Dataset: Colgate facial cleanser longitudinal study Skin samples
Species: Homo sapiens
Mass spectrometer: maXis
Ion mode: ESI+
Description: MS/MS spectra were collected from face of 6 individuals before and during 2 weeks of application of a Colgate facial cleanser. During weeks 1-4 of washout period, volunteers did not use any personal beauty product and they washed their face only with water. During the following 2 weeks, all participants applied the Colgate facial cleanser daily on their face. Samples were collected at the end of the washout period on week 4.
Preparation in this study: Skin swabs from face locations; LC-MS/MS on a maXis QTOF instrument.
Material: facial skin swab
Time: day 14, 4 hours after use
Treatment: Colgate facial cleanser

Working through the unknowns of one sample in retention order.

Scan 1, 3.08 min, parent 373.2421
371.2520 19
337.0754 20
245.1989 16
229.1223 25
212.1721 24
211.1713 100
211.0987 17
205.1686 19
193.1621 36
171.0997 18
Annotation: Formula: undetermined. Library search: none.

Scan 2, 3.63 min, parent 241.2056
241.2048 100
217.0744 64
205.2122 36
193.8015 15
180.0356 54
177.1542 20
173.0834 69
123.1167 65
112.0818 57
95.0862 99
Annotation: Formula: undetermined. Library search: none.

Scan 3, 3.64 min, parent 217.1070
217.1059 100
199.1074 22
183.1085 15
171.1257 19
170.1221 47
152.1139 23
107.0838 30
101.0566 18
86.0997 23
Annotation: Tentative composition C10H17O5+. This scan alone may not settle the call. Some main peaks are unassigned, so the spectrum may be mixed.
